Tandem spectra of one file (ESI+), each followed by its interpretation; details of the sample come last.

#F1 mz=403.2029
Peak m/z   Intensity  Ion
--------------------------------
197.036    7.65       C9H10O3P+
283.263    2.09
291.078    40.21      C15H16O4P+
347.140    100.00     C19H24O4P+ (loss of C4H8)
403.203    83.45      C23H32O4P+ precursor
Annotation: Ion formula probably C23H32O4P+. Estimated probability 0.60. Retention time: 32.6 min.
Possible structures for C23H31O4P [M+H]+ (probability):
Cc1cc2c(c(C(C)(C)C)c1)OP(=O)(O)Oc1c(cc(C)cc1C(C)(C)C)C2 (16%)
other (84%)

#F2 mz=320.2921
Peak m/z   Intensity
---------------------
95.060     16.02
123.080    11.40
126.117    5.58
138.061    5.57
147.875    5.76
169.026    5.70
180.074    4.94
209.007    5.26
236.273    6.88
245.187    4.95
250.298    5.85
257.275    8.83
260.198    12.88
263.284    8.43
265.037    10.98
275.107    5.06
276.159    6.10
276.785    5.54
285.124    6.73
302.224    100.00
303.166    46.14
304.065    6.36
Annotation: Ion formula probably C19H39NNaO+. This ion alone may not settle the call. Retention time: 32.7 min.

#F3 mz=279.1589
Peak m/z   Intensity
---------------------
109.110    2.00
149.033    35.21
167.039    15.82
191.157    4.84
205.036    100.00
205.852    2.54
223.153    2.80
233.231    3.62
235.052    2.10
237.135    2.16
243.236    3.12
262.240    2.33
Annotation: The ion is C16H23O4+. A better scan would help confirm this. Some main peaks are unassigned, so the spectrum may be mixed. Retention time: 33.0 min.

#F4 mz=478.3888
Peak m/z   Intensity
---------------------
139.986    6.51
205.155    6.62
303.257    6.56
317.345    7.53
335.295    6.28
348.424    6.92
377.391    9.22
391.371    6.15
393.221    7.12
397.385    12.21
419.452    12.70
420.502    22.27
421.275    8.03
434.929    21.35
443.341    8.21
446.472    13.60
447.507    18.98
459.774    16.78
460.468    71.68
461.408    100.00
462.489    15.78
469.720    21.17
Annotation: Ion formula probably C29H52NO4+. Some main peaks are unassigned, so the spectrum may be mixed. Retention time: 33.1 min.

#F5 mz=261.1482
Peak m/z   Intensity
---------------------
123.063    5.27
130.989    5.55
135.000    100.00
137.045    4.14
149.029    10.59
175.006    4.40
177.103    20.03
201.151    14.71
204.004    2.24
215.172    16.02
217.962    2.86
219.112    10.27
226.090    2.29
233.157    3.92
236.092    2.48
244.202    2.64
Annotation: Ion formula probably C16H21O3+. This ion alone may not settle the call. Some main peaks are unassigned, so the spectrum may be mixed. Retention time: 33.3 min.

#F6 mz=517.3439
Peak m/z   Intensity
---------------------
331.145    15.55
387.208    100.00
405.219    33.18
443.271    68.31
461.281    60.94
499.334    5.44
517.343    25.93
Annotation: Precursor loses C4H8 to 461.281. Ranked ion formulas (unconfirmed): C31H50O4P+ (100% of fragment height). The first would be C31H49O4P as [M+H]+. Assuming C31H50O4P+: assigned ions: 499.334 C31H48O3P+, 461.281 C27H42O4P+, 443.271 C27H40O3P+, 405.219 C23H34O4P+, 387.208 C23H32O3P+, 331.145 C19H24O3P+. Retention time: 33.3 min.

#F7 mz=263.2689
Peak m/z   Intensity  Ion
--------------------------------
104.992    2.40
128.953    3.05
132.138    100.00     C7H18NO+
141.178    2.06
146.154    3.34
Annotation: Ion formula probably C14H35N2O2+. Estimated probability 0.74. Retention time: 33.4 min.

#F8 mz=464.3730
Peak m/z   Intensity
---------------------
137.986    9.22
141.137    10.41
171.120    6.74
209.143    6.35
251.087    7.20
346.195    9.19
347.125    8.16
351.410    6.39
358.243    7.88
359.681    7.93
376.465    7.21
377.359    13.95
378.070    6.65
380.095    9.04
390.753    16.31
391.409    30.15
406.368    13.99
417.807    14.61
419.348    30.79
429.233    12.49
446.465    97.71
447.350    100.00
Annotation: Ion formula probably C28H50NO4+. Retention time: 33.5 min.

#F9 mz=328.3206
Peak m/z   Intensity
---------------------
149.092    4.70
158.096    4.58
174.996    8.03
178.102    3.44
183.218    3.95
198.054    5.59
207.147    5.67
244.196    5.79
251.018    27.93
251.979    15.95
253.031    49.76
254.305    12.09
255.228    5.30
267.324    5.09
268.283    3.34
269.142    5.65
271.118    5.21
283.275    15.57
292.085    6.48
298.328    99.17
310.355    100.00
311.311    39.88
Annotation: Ion formula probably C20H42NO2+. Retention time: 33.5 min.

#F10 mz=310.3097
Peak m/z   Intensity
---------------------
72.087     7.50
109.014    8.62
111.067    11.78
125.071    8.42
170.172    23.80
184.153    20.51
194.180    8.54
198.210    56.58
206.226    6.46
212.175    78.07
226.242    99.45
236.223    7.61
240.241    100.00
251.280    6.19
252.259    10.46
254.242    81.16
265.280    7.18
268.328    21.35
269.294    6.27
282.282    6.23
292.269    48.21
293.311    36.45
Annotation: Ion formula probably C20H40NO+. A better scan would help confirm this. Some main peaks are unassigned, so the spectrum may be mixed. Retention time: 33.6 min.

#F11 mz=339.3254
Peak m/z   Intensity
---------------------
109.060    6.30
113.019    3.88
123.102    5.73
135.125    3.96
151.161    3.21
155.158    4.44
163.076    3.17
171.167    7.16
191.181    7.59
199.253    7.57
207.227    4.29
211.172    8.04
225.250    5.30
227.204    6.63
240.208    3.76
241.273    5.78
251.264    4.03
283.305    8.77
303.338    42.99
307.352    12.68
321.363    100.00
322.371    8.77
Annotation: The ion is C22H43O2+. A better scan would help confirm this. Some main peaks are unassigned, so the spectrum may be mixed. Retention time: 33.6 min.

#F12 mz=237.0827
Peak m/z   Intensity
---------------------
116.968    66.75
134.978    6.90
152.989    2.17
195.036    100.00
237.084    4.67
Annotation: Reads as calcium adduct ion (CaC8H21O3S+). Estimated probability 0.93. Retention time: 33.6 min.

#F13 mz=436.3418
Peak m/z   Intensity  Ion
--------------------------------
99.000     7.33
99.895     5.35
111.891    7.53
125.169    7.50
128.953    23.52
129.060    5.83
147.086    7.20
149.023    100.00     C8H5O3+
165.006    7.75
174.976    7.20
177.858    6.60
187.849    7.34
232.059    7.56
259.963    6.82
293.333    7.17
359.329    6.96       C25H43O+ (loss of CH3NO3)
370.668    6.16
429.367    7.10
Annotation: Ion formula probably C26H46NO4+. Class: Benzene and substituted derivatives. Estimated probability 0.84. Retention time: 33.8 min.

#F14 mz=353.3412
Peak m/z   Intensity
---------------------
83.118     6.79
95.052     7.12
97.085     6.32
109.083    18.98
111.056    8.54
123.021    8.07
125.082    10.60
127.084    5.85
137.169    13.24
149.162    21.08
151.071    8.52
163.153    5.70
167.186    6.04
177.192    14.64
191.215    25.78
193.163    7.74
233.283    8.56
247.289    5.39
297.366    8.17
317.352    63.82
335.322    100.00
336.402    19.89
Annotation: The ion is C23H45O2+. A better scan would help confirm this. Some main peaks are unassigned, so the spectrum may be mixed. Retention time: 33.9 min.

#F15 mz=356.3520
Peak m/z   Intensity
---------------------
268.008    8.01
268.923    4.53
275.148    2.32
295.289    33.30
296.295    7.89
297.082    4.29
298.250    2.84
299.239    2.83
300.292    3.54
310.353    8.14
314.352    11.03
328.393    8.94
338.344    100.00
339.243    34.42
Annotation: Ion formula probably C22H46NO2+. Retention time: 33.9 min.

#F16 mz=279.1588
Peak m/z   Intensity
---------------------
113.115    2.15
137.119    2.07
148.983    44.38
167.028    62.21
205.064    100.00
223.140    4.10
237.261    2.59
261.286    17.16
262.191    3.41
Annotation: The ion is C16H23O4+. A better scan would help confirm this. Some main peaks are unassigned, so the spectrum may be mixed. Retention time: 34.0 min.

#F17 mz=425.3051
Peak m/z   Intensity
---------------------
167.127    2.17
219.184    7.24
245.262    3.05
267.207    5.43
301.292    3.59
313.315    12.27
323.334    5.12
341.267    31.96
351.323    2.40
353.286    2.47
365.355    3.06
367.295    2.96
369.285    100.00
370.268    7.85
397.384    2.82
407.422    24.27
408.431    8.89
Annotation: Ion formula probably C28H41O3+. A better scan would help confirm this. Some main peaks are unassigned, so the spectrum may be mixed. Retention time: 34.0 min.

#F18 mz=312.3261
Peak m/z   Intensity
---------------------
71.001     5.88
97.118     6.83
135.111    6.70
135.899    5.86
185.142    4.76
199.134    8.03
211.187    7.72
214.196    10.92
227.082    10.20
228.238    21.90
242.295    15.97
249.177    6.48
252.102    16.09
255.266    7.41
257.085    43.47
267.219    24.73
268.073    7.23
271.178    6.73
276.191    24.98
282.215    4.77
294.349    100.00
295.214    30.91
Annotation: Ion formula probably C20H42NO+. A better scan would help confirm this. Retention time: 34.0 min.

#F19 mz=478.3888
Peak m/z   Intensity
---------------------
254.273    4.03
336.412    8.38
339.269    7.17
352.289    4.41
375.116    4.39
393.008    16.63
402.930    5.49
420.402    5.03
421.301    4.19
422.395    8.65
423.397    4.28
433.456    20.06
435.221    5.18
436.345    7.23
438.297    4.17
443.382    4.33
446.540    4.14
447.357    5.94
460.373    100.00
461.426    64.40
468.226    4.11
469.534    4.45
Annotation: Ion formula probably C29H52NO4+. Retention time: 34.1 min.

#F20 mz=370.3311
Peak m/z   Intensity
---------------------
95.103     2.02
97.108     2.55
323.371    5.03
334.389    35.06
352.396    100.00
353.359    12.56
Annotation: Ion formula probably C22H44NO3+. Some main peaks are unassigned, so the spectrum may be mixed. Retention time: 34.1 min.

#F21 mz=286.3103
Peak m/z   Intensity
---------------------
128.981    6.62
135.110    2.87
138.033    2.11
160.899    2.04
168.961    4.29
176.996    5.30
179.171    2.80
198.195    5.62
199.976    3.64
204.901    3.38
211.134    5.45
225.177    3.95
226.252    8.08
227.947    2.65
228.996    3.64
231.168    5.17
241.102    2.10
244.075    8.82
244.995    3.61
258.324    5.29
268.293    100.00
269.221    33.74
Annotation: Ion formula probably C18H40NO+. Retention time: 34.2 min.

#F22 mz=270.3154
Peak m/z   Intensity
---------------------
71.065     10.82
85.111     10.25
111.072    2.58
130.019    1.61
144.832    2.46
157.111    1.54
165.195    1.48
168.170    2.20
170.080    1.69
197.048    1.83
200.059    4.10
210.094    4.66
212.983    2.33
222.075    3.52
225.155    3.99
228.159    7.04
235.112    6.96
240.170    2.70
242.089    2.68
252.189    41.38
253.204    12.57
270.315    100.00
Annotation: Ion formula probably C18H40N+. Retention time: 34.3 min.

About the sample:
Sample origin: Homo sapiens
MS platform: LTQ Orbitrap Velos
Treatment: mock infection (no virus)
Time: 0 h
Method: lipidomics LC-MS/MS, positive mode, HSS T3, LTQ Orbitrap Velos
Material: primary lung fibroblasts
Study: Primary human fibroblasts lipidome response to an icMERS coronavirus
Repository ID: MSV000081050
